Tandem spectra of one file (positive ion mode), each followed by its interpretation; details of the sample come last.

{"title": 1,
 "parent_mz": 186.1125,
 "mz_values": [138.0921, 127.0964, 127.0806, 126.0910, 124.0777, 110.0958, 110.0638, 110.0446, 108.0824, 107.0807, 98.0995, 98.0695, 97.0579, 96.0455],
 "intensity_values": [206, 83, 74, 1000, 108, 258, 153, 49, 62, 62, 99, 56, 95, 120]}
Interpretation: Likely formula C9H15NO3 ([M+H]+, ion C9H16NO3+). A better scan would help confirm this. (p = 0.91). Elutes at 170 s.
Peak formulas, by exact mass: 138.0921 C8H12NO+ loss of CH4O2; 126.0910 C7H12NO+ loss of C2H4O2; 110.0958 C7H12N+ loss of C2H4O3; 108.0824 C7H10N+ loss of C2H6O3; 96.0455 C5H6NO+ loss of C4H10O2

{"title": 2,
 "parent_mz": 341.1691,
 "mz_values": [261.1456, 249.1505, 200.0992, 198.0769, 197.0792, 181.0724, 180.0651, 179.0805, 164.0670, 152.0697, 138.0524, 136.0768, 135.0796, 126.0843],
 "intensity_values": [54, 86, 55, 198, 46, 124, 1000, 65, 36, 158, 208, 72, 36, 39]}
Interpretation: Tentative formulas, best first: C16H25N2O6+ 0.16. Elutes at 172 s.

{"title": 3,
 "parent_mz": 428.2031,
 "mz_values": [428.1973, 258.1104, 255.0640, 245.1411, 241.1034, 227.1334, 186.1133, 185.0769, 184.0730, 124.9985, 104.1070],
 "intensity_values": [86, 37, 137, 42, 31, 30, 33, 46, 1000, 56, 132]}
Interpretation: Likely the lipid LPC 9:1;O2 (C17H34NO9P, [M+H]+). (p = 0.74). Elutes at 175 s.
Peak formulas, by exact mass: 255.0640 C8H16O7P+; 184.0730 C5H15NO4P+; 124.9985 C2H6O4P+; 104.1070 C5H14NO+

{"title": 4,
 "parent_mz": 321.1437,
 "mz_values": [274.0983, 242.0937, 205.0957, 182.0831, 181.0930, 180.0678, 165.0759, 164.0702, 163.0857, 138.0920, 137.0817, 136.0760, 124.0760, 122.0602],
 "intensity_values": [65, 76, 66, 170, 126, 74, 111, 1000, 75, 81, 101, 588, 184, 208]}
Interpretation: Likely formula C16H20N2O5 ([M+H]+, ion C16H21N2O5+). A better scan would help confirm this. (p = 0.73). Elutes at 175 s.
Candidates for C16H20N2O5 [M+H]+, with the chance of each: CC(C)C(NC(=O)N1Cc2ccccc2CC1C(=O)O)C(=O)O: 0.25; CC(NC(C)C(=O)N1Cc2ccccc2CC1C(=O)O)C(=O)O: 0.15; something else: 0.60
Peak formulas, by exact mass: 205.0957 C11H13N2O2+; 164.0702 C9H10NO2+; 163.0857 C9H11N2O+; 138.0920 C8H12NO+; 136.0760 C8H10NO+; 124.0760 C7H10NO+; 122.0602 C7H8NO+

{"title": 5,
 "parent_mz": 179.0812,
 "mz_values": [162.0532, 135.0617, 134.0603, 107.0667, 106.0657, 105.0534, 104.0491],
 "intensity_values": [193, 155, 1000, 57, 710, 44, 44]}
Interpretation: Ion formula C9H11N2O2+; adduct and structure open. A better scan would help confirm this. (p = 0.97). Elutes at 176 s.
Peak formulas, by exact mass: 162.0532 C9H8NO2+ loss of NH3; 134.0603 C8H8NO+ loss of CH3NO; 106.0657 C7H8N+ loss of C2H3NO2; 104.0491 C7H6N+ loss of C2H5NO2

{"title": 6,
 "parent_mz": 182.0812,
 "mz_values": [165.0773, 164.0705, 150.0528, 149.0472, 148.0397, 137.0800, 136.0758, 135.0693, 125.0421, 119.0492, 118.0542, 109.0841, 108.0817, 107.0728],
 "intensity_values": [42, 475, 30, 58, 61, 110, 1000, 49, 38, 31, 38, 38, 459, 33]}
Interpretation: Likely formula C9H11NO3 ([M+H]+, ion C9H12NO3+). A better scan would help confirm this. (p = 0.88). Elutes at 183 s.
Peak formulas, by exact mass: 164.0705 C9H10NO2+ loss of H2O; 148.0397 C8H6NO2+ loss of CH6O; 136.0758 C8H10NO+ loss of CH2O2; 108.0817 C7H10N+ loss of C2H2O3

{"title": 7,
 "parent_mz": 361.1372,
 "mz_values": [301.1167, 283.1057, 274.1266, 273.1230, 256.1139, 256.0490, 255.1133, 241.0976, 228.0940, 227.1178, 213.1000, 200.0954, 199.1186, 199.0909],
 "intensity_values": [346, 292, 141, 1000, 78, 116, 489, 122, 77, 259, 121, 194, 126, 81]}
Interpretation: Likely formula C18H20N2O6 ([M+H]+, ion C18H21N2O6+). (p = 0.83). Elutes at 185 s.
Peak formulas, by exact mass: 301.1167 C16H17N2O4+ loss of C2H4O2; 283.1057 C16H15N2O3+ loss of C2H6O3; 273.1230 C15H17N2O3+ loss of C3H4O3; 255.1133 C15H15N2O2+; 241.0976 C14H13N2O2+; 227.1178 C14H15N2O+; 213.1000 C13H13N2O+

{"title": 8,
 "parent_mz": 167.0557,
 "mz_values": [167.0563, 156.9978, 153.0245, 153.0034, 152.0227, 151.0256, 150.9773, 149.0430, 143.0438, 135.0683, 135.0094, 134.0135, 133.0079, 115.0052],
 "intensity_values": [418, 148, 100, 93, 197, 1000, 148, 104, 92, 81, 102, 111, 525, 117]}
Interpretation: Best ion formula, uncertain: C5H11O6+. A better scan would help confirm this. Much of the strong signal is not assigned to this ion. Elutes at 189 s.

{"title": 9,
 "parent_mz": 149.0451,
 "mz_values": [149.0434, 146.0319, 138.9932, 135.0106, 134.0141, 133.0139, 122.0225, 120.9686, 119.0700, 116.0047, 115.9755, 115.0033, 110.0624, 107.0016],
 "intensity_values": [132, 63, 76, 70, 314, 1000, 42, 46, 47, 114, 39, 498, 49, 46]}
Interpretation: Best ion formula, uncertain: C5H9O5+. A better scan would help confirm this. (p = 0.69). Elutes at 189 s.
Peak formulas, by exact mass: 149.0434 C5H9O5+ (precursor); 133.0139 C4H5O5+ loss of CH4; 115.0033 C4H3O4+ loss of CH6O

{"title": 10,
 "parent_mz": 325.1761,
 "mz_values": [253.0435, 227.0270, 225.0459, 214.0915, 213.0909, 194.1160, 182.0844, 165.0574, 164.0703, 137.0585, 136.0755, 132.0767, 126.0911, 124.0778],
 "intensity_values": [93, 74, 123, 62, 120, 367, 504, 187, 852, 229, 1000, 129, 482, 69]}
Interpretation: Best ion formula, uncertain: C16H25N2O5+. This ion alone may not settle the call. (p = 0.88). Elutes at 191 s.
Peak formulas, by exact mass: 213.0909 C14H13O2+; 194.1160 C11H16NO2+; 164.0703 C9H10NO2+; 137.0585 C8H9O2+; 136.0755 C8H10NO+; 126.0911 C7H12NO+

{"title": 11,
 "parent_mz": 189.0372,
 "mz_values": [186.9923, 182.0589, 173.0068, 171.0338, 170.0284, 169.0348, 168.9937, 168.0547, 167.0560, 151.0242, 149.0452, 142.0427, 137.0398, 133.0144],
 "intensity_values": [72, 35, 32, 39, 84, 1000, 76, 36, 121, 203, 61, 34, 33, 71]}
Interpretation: Best ion formula, uncertain: C5H10NaO6+. This ion alone may not settle the call. Much of the strong signal is not assigned to this ion. Elutes at 191 s.

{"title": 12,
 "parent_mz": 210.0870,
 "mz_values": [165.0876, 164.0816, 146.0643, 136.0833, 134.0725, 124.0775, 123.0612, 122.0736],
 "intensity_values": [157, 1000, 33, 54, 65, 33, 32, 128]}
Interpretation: Likely formula C9H11N3O3 ([M+H]+, ion C9H12N3O3+). (p = 0.80). Elutes at 193 s.
Candidates for C9H11N3O3 [M+H]+, with the chance of each: 4-pyrimidin-2-ylmorpholine-3-carboxylic acid, O=C(O)C1COCCN1c1ncccn1: 0.19; 2-morpholin-4-ylpyrimidine-4-carboxylic acid, O=C(O)c1ccnc(N2CCOCC2)n1: 0.04; something else: 0.77
Peak formulas, by exact mass: 164.0816 C8H10N3O+ loss of CH2O2

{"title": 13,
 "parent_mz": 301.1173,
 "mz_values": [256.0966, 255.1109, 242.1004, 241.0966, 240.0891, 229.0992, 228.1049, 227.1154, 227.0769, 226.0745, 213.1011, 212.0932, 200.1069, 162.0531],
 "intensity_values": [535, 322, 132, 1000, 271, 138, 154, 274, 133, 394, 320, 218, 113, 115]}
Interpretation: Likely formula C16H16N2O4 ([M+H]+, ion C16H17N2O4+). (p = 0.74). Elutes at 198 s.
Peak formulas, by exact mass: 256.0966 C15H14NO3+ loss of CH3NO; 255.1109 C15H15N2O2+ loss of CH2O2; 241.0966 C14H13N2O2+ loss of C2H4O2; 229.0992 C13H13N2O2+ loss of C3H4O2; 227.1154 C14H15N2O+ loss of C2H2O3; 213.1011 C13H13N2O+ loss of C3H4O3; 200.1069 C13H14NO+; 162.0531 C9H8NO2+

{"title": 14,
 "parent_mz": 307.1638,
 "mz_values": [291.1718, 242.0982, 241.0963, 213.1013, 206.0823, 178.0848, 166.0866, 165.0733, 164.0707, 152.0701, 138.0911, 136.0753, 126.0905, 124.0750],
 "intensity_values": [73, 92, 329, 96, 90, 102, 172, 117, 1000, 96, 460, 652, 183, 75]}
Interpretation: Tentative formulas, best first: C16H23N2O4+ 0.27. Elutes at 200 s.

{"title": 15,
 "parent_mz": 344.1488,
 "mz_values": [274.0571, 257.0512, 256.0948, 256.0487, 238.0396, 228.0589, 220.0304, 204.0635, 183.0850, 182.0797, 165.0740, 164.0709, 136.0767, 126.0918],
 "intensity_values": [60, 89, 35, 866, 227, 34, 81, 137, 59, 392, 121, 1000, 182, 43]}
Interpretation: Best ion formula, uncertain: C19H22NO5+. (p = 0.54). Elutes at 201 s.
Candidates for C19H21NO5 [M+H]+, with the chance of each: Cc1cc(NC(=O)C(=O)O)cc(C)c1Oc1ccc(O)c(C(C)C)c1: 0.15; something else: 0.85
Peak formulas, by exact mass: 204.0635 C11H10NO3+; 182.0797 C9H12NO3+; 164.0709 C9H10NO2+; 136.0767 C8H10NO+; 126.0918 C7H12NO+

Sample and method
Source given for the study: animalia
Acquired on: maXis
Preparation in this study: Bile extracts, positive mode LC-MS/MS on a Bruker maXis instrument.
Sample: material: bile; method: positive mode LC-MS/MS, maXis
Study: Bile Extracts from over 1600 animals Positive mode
Keywords: Bile Acids, Animals, Bile Salts
Accession: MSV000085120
